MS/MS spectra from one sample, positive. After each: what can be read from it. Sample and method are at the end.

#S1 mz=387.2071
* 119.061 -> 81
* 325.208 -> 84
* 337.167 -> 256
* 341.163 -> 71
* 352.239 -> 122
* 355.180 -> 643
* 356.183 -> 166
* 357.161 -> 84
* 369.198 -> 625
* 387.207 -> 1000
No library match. No formula scored well. Losses from the precursor: CH4O to 355.180, C2H6O to 341.163. Elutes at 74 s.

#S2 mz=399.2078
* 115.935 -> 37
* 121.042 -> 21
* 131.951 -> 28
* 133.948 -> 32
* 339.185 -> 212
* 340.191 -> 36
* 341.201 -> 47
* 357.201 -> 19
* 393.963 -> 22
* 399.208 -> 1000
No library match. No formula scored well. Losses from the precursor: C2H4O2 to 339.185. Elutes at 92 s.

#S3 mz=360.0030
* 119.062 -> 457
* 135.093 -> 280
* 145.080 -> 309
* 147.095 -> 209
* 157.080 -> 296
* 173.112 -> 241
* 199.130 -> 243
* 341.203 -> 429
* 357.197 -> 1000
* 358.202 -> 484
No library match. No formula scored well. Elutes at 153 s.

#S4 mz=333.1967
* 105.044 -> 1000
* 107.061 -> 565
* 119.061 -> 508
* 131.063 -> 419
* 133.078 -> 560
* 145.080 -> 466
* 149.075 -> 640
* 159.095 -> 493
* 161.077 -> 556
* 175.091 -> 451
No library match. No formula scored well. Low-mass fragments fit 107.061 C6H7N2+. Elutes at 176 s.

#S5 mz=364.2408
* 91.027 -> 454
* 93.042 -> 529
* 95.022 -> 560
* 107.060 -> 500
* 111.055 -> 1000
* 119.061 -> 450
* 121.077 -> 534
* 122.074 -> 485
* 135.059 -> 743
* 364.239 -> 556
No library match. No formula scored well. Low-mass fragments fit 111.055 C5H7N2O+, 107.060 C6H7N2+. Elutes at 199 s.

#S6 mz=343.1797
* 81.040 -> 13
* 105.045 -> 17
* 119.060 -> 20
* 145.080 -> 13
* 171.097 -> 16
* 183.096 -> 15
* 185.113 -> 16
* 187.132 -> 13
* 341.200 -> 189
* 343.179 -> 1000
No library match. No formula scored well. Low-mass fragments fit 119.060 C7H7N2+, 105.045 C6H5N2+. Elutes at 204 s.

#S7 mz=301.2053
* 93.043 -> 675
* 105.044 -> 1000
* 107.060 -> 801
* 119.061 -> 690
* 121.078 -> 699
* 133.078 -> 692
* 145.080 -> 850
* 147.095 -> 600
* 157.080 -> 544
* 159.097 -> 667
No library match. No formula scored well. Elutes at 205 s.

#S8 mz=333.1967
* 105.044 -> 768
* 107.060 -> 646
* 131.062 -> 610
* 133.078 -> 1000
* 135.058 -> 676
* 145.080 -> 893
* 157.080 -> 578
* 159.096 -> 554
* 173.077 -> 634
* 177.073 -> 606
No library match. No formula scored well. Low-mass fragments fit 107.060 C6H7N2+. Elutes at 228 s.

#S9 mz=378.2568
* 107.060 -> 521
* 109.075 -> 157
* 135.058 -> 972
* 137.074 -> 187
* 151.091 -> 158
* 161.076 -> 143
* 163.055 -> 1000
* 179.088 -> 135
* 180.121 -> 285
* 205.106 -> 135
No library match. No formula scored well. Low-mass fragments fit 107.060 C6H7N2+. Elutes at 235 s.

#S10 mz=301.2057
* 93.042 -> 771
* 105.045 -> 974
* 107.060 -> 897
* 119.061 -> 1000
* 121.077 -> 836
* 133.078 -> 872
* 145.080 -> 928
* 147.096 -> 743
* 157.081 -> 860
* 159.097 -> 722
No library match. No formula scored well. Elutes at 239 s.

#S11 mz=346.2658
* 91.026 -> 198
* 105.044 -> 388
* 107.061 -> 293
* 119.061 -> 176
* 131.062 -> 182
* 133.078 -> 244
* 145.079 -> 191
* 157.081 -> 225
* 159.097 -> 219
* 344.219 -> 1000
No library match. No formula scored well. Low-mass fragments fit 107.061 C6H7N2+. Elutes at 243 s.

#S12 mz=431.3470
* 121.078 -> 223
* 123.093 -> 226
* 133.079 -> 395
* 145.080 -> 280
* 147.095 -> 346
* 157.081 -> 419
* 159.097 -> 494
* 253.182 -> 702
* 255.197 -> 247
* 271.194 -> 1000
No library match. No formula scored well. Elutes at 259 s.

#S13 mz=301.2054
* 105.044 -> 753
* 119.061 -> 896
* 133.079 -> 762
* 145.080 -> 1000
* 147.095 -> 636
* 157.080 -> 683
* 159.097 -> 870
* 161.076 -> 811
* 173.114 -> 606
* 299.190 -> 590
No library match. No formula scored well. Elutes at 289 s.

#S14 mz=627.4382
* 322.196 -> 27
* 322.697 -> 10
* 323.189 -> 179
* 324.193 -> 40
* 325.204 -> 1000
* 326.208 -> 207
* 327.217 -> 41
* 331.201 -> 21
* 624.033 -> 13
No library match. Candidate ion formulas, none certain: C37H59N2O6+ (score 0.47, explains 86%). Elutes at 327 s.

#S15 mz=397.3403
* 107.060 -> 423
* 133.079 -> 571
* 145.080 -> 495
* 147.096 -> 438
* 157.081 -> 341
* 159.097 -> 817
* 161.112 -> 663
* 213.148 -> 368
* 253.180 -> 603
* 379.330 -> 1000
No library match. No formula scored well. Losses from the precursor: H2O to 379.330. Low-mass fragments fit 107.060 C6H7N2+. Elutes at 330 s.

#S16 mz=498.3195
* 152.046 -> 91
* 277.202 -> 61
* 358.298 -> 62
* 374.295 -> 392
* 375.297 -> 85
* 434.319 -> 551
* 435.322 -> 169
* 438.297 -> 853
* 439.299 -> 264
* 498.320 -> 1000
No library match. No formula scored well. Losses from the precursor: C2H4O2 to 438.297. Low-mass fragments fit 152.046 C6H6N3O2+. Elutes at 344 s.

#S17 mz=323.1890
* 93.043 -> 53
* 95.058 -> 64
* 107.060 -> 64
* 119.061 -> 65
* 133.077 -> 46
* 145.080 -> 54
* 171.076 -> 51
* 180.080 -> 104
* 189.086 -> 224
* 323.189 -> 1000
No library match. No formula scored well. Low-mass fragments fit 107.060 C6H7N2+. Elutes at 355 s.

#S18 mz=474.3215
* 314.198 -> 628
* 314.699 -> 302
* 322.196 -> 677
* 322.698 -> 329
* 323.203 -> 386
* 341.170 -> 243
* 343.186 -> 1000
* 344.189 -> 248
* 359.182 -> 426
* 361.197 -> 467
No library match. No formula scored well. Elutes at 358 s.

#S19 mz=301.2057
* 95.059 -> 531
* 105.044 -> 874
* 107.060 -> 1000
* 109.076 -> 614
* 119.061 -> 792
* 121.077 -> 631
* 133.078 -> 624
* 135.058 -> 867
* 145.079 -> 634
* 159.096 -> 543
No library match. No formula scored well. Low-mass fragments fit 109.076 C6H9N2+. Elutes at 363 s.

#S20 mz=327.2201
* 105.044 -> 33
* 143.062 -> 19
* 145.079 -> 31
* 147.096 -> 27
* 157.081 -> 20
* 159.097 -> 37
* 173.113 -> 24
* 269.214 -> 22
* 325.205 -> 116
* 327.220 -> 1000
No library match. No formula scored well. Elutes at 365 s.

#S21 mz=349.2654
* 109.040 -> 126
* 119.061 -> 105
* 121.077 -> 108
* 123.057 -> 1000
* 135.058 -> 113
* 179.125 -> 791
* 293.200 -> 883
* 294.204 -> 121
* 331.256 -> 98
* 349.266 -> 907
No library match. No formula scored well. Low-mass fragments fit 119.061 C7H7N2+, 109.040 C5H5N2O+. Elutes at 374 s.

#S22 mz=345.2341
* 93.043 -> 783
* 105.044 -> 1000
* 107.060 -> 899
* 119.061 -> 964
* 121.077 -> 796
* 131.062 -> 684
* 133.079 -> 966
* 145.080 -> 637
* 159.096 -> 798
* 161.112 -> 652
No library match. No formula scored well. Low-mass fragments fit 121.077 C7H9N2+, 107.060 C6H7N2+, 105.044 C6H5N2+. Elutes at 382 s.

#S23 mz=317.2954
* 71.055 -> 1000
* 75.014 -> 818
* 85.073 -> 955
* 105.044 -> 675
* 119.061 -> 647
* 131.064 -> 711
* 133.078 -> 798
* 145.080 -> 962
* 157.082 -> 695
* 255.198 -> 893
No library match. No formula scored well. Low-mass fragments fit 105.044 C6H5N2+. Elutes at 391 s.

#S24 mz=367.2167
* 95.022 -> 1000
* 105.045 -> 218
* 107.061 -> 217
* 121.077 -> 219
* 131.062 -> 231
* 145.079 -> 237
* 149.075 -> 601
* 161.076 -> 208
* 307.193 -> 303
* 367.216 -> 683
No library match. No formula scored well. Low-mass fragments fit 107.061 C6H7N2+, 105.045 C6H5N2+. Elutes at 405 s.

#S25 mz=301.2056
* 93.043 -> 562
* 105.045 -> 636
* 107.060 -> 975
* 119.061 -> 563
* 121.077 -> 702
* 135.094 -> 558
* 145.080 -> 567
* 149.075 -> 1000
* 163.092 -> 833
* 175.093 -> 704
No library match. No formula scored well. Elutes at 408 s.

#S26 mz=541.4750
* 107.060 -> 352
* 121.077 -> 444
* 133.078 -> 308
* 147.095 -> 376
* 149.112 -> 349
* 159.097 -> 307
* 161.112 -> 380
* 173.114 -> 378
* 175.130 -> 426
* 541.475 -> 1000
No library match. No formula scored well. Low-mass fragments fit 107.060 C6H7N2+. Elutes at 411 s.

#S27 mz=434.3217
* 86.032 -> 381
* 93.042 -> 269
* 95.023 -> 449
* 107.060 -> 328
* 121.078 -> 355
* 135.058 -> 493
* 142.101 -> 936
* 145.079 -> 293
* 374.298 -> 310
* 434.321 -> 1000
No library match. No formula scored well. Low-mass fragments fit 107.060 C6H7N2+. Elutes at 419 s.

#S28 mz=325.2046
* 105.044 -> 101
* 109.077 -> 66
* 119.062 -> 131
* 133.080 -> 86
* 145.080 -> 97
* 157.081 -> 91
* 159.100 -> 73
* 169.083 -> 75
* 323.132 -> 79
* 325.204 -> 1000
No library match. No formula scored well. Low-mass fragments fit 105.044 C6H5N2+. Elutes at 423 s.

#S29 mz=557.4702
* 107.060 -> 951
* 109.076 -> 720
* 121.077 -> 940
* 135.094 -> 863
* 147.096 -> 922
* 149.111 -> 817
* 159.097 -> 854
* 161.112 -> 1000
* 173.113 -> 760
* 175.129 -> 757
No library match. No formula scored well. Low-mass fragments fit 109.076 C6H9N2+, 107.060 C6H7N2+. Elutes at 448 s.

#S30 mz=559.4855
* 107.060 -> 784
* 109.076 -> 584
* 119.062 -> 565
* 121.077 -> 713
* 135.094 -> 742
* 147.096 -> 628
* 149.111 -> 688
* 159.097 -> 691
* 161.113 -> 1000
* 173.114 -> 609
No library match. No formula scored well. Low-mass fragments fit 109.076 C6H9N2+, 107.060 C6H7N2+. Elutes at 449 s.

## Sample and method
Sample origin: Lobophytum sp.
Mass spectrometer: maXis
Study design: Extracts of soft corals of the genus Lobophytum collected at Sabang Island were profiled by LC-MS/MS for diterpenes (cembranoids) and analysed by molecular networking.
Material: soft coral extract
Study: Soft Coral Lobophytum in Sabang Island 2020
Tags: Soft Coral, Diterpene, Cembranoids
